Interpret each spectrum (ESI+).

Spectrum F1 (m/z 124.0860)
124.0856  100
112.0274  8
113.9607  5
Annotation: Tentative composition C6H10N3+. A better scan would help confirm this. It comes off at 7.2 min.

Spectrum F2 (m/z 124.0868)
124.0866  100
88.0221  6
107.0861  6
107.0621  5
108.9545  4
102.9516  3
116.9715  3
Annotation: C6H10N3+; most likely C6H9N3 as [M+H]+. No structure assigned. It comes off at 7.2 min.

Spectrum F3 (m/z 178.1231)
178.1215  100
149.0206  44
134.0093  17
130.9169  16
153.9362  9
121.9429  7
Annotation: Tentative composition C11H16NO+. It comes off at 7.2 min.

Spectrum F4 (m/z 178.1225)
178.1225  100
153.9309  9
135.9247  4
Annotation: Tentative composition C11H16NO+. A better scan would help confirm this. It comes off at 7.2 min.

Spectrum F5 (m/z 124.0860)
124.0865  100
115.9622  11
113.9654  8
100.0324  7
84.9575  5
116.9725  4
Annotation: Tentative composition C6H10N3+. A better scan would help confirm this. It comes off at 7.7 min.

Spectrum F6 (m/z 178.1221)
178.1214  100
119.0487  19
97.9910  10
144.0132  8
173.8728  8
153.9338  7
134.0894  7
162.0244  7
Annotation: Tentative composition C11H16NO+. It comes off at 7.7 min.

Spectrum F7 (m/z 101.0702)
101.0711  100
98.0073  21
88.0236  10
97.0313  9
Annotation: C4H9N2O+; most likely C4H8N2O as [M+H]+. No structure assigned. It comes off at 7.9 min.

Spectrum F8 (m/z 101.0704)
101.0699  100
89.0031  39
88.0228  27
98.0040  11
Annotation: Tentative composition C4H9N2O+. A better scan would help confirm this. It comes off at 8.2 min.

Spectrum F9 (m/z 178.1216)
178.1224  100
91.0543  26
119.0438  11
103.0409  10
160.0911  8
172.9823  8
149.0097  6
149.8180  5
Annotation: C11H16NO+; most likely C11H15NO as [M+H]+. No structure assigned. It comes off at 8.3 min.

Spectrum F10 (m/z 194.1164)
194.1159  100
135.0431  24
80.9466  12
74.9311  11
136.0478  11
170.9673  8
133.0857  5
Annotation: Tentative composition C11H16NO2+. It comes off at 8.7 min.

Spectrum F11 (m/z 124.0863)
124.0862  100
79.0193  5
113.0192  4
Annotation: Tentative composition C6H10N3+. A better scan would help confirm this. It comes off at 8.8 min.

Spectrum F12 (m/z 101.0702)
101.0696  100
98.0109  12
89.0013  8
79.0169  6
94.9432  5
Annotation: Tentative composition C4H9N2O+. It comes off at 8.9 min.

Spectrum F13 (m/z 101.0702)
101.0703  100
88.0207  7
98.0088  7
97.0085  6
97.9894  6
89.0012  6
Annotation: Tentative composition C4H9N2O+. It comes off at 9.0 min.

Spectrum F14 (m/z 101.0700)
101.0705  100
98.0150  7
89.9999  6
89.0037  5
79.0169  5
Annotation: Tentative composition C4H9N2O+. A better scan would help confirm this. It comes off at 9.1 min.

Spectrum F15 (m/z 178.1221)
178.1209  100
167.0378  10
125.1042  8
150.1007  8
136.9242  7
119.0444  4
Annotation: Tentative composition C11H16NO+. It comes off at 9.4 min.

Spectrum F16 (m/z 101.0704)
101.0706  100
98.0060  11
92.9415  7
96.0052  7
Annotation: Tentative composition C4H9N2O+. It comes off at 9.4 min.

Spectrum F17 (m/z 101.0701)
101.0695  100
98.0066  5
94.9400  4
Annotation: Ion formula C4H9N2O+; adduct and structure open. A better scan would help confirm this. It comes off at 9.5 min.

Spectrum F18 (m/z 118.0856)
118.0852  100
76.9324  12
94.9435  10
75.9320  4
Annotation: Tentative composition C5H12NO2+. It comes off at 9.5 min.

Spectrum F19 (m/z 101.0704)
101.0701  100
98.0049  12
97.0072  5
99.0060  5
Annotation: Tentative composition C4H9N2O+. It comes off at 9.5 min.

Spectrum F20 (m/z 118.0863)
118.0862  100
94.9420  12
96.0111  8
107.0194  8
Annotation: Ion formula C5H12NO2+; adduct and structure open. It comes off at 9.6 min.

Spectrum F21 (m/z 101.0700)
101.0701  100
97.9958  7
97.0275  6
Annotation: Tentative composition C4H9N2O+. A better scan would help confirm this. It comes off at 9.7 min.

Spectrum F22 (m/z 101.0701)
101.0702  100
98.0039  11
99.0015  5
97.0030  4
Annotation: Ion formula C4H9N2O+; adduct and structure open. A better scan would help confirm this. It comes off at 9.8 min.

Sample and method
Organism or sample type: Mus musculus
Acquired on: maXis
Health: autism spectrum disorder model
Project: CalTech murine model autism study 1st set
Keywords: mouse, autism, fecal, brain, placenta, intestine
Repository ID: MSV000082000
